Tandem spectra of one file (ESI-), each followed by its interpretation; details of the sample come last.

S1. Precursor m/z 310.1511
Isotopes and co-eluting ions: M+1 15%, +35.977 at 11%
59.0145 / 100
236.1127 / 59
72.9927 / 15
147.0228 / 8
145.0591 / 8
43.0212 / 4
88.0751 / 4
Tentative formulas, best first: C12H24NO8- (82% of fragment height). If C12H24NO8-: peaks explained: 236.1127 C9H18NO6-, 72.9927 C2HO3-, 59.0145 C2H3O2-. Retention time: 6.2 min. Collision energy 30.

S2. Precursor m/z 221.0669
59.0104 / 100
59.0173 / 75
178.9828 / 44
Tentative composition C8H13O7-. A better scan would help confirm this. Much of the strong signal is not assigned to this ion. The spectrum may be mixed. Retention time: 6.2 min. Collision energy 30.

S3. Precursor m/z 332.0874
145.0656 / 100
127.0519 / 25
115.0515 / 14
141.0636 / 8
Tentative composition C13H13F3N3O4-. Estimated probability 0.51. Retention time: 6.2 min. Collision energy 30.
Fragment ions: 141.0636: C4H8F3N2- | 115.0515: C4H7N2O2-
Chance of each structure for C13H14F3N3O4 [M-H]-: O=C(O)CCCC(=O)NNC(=O)Nc1ccc(C(F)(F)F)cc1 (15%) | none of these (85%)

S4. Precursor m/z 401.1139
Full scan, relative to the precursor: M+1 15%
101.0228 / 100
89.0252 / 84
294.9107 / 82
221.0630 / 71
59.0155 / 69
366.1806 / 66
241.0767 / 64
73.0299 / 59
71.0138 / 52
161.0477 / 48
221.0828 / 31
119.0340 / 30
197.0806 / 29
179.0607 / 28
Fragments with one fitting formula: 73.0299 C3H5O2-, 71.0138 C3H3O2-. Retention time: 6.2 min. Collision energy 30.

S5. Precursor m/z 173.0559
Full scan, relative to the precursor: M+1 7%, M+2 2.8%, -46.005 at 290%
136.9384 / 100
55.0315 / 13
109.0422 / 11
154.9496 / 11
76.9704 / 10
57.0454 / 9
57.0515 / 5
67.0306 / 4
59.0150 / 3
Tentative composition C6H9N2O4-. Another ion of the same compound would help confirm this. Much of the strong signal is not assigned to this ion. Retention time: 6.2 min. Collision energy 30.

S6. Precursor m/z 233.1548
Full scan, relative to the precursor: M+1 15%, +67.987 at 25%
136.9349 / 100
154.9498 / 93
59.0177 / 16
Likely inorganic or metal-containing ion. A better scan would help confirm this. Estimated probability 0.78. Retention time: 6.2 min. Collision energy 30.

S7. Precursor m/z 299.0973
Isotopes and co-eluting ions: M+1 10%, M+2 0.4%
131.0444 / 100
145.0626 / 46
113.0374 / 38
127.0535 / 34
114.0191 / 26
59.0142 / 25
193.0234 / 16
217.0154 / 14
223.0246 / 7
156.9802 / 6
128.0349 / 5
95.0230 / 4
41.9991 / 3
Tentative composition C10H19O10-. Another ion of the same compound would help confirm this. Much of the strong signal is not assigned to this ion. Retention time: 6.2 min. Collision energy 30.

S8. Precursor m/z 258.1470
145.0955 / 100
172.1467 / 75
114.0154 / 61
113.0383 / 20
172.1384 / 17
Tentative composition C11H20N3O4-. A better scan would help confirm this. Much of the strong signal is not assigned to this ion. Retention time: 6.2 min. Collision energy 30.

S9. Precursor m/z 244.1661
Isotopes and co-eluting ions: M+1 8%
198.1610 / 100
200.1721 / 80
Ion formula C11H22N3O3-; adduct and structure open. Likely class: Carboxylic acids and derivatives. A better scan would help confirm this. Estimated probability 0.98. Retention time: 6.3 min. Collision energy 30.
Fragment ions: 198.1610: C10H20N3O- (CH2O2 lost)

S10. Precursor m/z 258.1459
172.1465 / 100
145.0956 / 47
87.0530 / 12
Tentative composition C11H20N3O4-. A better scan would help confirm this. Estimated probability 0.70. Retention time: 6.3 min. Collision energy 30.
Chance of each structure for C11H21N3O4 [M-H]-: CC(=O)NC(C)C(=O)NC(CCCCN)C(=O)O (in silico) (8%) | Hydroxyprolyl-Lysine, NCCCCC(NC(=O)C1CC(O)CN1)C(=O)O (3%) | none of these (89%)

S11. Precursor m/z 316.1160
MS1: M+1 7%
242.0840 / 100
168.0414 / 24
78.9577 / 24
Ion formula C10H23NO8P-; adduct and structure open. A better scan would help confirm this. Much of the strong signal is not assigned to this ion. Retention time: 6.3 min. Collision energy 30.

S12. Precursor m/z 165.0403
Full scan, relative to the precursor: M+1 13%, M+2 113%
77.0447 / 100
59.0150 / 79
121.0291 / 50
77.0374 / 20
Tentative composition C5H9O6-. Much of the strong signal is not assigned to this ion. Retention time: 6.3 min. Collision energy 30.

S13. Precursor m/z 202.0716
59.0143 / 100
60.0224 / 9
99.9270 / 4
C8H12NO5-; most likely C8H13NO5 as [M-H]-. No structure assigned. A better scan would help confirm this. Estimated probability 0.73. The spectrum may be mixed. Retention time: 6.3 min. Collision energy 30.
Fragment ions: 59.0143: C2H3O2-

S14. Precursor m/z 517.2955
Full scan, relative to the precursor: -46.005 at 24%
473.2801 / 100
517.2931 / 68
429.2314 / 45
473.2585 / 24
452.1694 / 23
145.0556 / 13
Tentative composition C22H41N6O8-. Another ion of the same compound would help confirm this. Estimated probability 0.66. Retention time: 6.3 min. Collision energy 30.
Fragment ions: 517.2931: precursor | 473.2585: C21H37N4O8- (CH4N2 lost) | 429.2314: C19H33N4O7- (C3H8N2O lost)

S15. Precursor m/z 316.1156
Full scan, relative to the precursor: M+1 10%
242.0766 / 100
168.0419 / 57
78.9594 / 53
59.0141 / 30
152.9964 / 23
Ion formula C10H23NO8P-; adduct and structure open. Estimated probability 1.00. Retention time: 6.3 min. Collision energy 30.
Fragment ions: 168.0419: C4H11NO4P- | 152.9964: C3H6O5P- | 78.9594: O3P- | 59.0141: C2H3O2-

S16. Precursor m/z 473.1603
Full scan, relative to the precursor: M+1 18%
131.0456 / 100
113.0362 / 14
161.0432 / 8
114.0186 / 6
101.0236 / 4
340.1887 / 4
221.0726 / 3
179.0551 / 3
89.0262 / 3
Fragments with one fitting formula: 114.0186 C4H4NO3-. Tentative formulas, best first: C20H29N2O9S- (100% of fragment height). Retention time: 6.3 min. Collision energy 30.

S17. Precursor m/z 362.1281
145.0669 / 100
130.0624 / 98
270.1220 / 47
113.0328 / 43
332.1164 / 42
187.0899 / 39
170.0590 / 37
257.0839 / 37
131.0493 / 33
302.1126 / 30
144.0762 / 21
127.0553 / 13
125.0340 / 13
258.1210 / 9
Mass differences fit CH2O to 332.1164. Fragments with one fitting formula: 144.0762 C5H10N3O2-, 127.0553 C10H7-. Tentative formulas, best first: C16H20N5O3S- (94% of fragment height). Retention time: 6.3 min. Collision energy 30.

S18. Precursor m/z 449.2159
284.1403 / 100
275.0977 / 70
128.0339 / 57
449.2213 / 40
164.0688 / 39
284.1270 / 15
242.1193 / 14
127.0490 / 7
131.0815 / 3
No confident match or formula. Retention time: 6.3 min. Collision energy 30.

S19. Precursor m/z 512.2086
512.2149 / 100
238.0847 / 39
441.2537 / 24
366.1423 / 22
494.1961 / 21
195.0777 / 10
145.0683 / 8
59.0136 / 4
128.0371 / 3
Mass differences fit H2O to 494.1961. Fragments with one fitting formula: 59.0136 C2H3O2-. Retention time: 6.3 min. Collision energy 30.

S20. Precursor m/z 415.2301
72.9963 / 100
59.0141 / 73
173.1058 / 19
Ion formula C17H31N6O6-; adduct and structure open. A better scan would help confirm this. Much of the strong signal is not assigned to this ion. The spectrum may be mixed. Retention time: 6.3 min. Collision energy 30.

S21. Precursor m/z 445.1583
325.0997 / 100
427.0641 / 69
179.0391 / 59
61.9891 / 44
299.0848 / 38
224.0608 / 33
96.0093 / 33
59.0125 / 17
Fragments with one fitting formula: 96.0093 C4H2NO2-, 59.0125 C2H3O2-. The spectrum may be mixed. Retention time: 6.3 min. Collision energy 30.

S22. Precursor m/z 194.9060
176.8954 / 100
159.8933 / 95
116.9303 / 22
Likely inorganic or metal-containing ion. Estimated probability 0.80. Retention time: 6.3 min. Collision energy 30.

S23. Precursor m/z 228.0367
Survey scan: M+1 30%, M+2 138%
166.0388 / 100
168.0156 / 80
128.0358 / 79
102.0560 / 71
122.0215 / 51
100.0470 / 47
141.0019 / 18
Mass differences fit C2H4O2 to 168.0156. Retention time: 6.3 min. Collision energy 30.

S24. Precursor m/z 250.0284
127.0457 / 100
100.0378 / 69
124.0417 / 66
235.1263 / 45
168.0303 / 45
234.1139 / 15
Reads as salt cluster ion (C7H10NO6Na2-). A better scan would help confirm this. Estimated probability 0.95. The spectrum may be mixed. Retention time: 6.4 min. Collision energy 30.

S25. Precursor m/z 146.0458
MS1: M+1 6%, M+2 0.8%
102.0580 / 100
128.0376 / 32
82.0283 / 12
Ion formula C5H8NO4-; adduct and structure open. A better scan would help confirm this. Retention time: 6.4 min. Collision energy 30.

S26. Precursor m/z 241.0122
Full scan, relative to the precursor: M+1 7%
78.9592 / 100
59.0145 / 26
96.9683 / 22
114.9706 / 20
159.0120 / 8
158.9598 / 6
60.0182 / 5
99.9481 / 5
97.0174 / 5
C6H10O8P-; most likely C6H11O8P as [M-H]-. No structure assigned. Estimated probability 0.82. Retention time: 6.4 min. Collision energy 30.
Fragment ions: 96.9683: H2O4P- | 78.9592: O3P- | 59.0145: C2H3O2-

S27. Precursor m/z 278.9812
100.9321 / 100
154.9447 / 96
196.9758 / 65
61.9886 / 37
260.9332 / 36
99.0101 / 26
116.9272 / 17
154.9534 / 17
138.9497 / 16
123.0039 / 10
Likely inorganic or metal-containing ion. A better scan would help confirm this. Estimated probability 0.78. Retention time: 6.4 min. Collision energy 30.

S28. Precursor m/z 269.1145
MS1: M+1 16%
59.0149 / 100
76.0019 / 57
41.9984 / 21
Tentative composition C12H17N2O5-. Estimated probability 0.51. Retention time: 6.4 min. Collision energy 30.
Fragment ions: 59.0149: C2H3O2- | 41.9984: CNO-

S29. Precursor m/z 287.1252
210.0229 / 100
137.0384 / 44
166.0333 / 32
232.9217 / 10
Tentative composition C12H19N2O6-. Another ion of the same compound would help confirm this. Much of the strong signal is not assigned to this ion. Retention time: 6.4 min. Collision energy 30.

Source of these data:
Acquired on: ABI Sciex 6600 TripleTOF
Sample: method: HILIC, negative mode; run type: pooled QC; material: Holobiont; chromatography: HILIC; ACQUITY UPLC BEH Amide (100 x 2.1mm,1.7um); sample source: holobiont
Data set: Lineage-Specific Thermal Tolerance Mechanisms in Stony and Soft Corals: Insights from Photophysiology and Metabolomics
